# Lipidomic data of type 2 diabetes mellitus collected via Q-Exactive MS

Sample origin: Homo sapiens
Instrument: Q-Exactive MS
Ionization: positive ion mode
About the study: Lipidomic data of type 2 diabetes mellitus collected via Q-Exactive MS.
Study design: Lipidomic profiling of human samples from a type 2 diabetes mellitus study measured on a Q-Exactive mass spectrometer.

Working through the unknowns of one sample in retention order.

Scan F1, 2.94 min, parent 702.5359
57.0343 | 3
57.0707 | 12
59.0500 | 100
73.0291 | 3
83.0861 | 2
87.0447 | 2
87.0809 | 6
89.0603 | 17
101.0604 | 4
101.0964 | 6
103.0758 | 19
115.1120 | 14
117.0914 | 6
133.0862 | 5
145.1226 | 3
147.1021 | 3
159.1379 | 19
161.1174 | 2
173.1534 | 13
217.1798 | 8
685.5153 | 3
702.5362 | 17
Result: Main product ions: 159.1379 C9H19O2+, 103.0758 C5H11O2+, 59.0500 C3H7O+. Ion C35H76NO12+, likely [M+NH4]+ of C35H72O12; structure open.

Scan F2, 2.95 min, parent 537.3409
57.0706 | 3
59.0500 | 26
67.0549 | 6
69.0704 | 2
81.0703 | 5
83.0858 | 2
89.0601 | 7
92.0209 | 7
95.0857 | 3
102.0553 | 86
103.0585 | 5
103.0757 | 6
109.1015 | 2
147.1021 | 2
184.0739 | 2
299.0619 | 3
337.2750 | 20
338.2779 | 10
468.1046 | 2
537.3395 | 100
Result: Low-mass fragments fit 103.0757 C5H11O2+, 102.0553 C4H8NO2+, 89.0601 C4H9O2+, 81.0703 C6H9+, 67.0549 C5H7+. Formula: undetermined. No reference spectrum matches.

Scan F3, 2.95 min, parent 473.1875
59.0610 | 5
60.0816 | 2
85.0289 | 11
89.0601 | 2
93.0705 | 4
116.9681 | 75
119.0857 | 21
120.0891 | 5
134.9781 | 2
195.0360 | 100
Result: Low-mass fragments fit 119.0857 C9H11+, 85.0289 C4H5O2+, 59.0610 C2H7N2+. Formula: undetermined. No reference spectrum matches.

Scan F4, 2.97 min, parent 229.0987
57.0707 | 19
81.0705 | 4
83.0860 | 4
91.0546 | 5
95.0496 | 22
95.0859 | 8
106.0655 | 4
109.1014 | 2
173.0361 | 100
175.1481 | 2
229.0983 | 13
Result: Mass differences fit C4H8 to 173.0361. Main product ions: 173.0361 C7H10O3P+, 95.0859 C7H11+, 91.0546 C7H7+, 83.0860 C6H11+, 81.0705 C6H9+, 57.0707 C4H9+. Ion C11H18O3P+, likely [M+H]+ of C11H17O3P; structure open.
Possible structures for C11H17O3P [M+H]+ (probability): (4-tert-butylphenoxy)-methylphosphinic acid, CC(C)(C)c1ccc(OP(C)(=O)O)cc1 (10%); [butoxy(methyl)phosphoryl]oxybenzene, CCCCOP(C)(=O)Oc1ccccc1 (5%); none of these (85%)

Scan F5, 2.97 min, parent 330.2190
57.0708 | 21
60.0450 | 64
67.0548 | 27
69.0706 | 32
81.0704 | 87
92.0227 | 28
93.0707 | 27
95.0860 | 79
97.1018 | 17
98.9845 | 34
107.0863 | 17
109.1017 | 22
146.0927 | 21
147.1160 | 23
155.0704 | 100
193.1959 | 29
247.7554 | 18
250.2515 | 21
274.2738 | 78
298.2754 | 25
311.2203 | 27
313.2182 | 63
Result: Low-mass fragments fit 146.0927 C5H12N3O2+, 109.1017 C8H13+, 95.0860 C7H11+, 93.0707 C7H9+, 81.0704 C6H9+, 69.0706 C5H9+, 67.0548 C5H7+, 60.0450 C2H6NO+. Tentative formulas, best first: C17H33NO3P+ (57% of fragment height). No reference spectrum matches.

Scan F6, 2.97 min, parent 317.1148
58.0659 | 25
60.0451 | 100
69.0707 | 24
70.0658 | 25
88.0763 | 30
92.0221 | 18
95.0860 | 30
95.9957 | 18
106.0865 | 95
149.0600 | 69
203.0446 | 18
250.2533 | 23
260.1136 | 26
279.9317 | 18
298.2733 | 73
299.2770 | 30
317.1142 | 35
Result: Low-mass fragments fit 106.0865 C4H12NO2+, 95.0860 C7H11+, 88.0763 C4H10NO+, 70.0658 C4H8N+, 60.0451 C2H6NO+. Formula: undetermined. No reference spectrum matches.

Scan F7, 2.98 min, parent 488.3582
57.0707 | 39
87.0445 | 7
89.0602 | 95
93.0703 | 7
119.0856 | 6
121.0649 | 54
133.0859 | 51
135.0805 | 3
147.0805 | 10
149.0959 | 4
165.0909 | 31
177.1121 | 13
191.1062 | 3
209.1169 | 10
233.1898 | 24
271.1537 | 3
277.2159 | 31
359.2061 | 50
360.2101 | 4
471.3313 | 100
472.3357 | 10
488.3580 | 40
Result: Peaks explained: 121.0649 C8H9O+, 57.0707 C4H9+. The ion is C26H50NO7+. Class: Benzene and substituted derivatives.

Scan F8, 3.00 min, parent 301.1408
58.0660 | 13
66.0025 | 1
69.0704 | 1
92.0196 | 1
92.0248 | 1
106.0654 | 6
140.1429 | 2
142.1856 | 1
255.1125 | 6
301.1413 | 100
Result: Ion formula probably C16H22NaO4+. Possibly formed in the source.
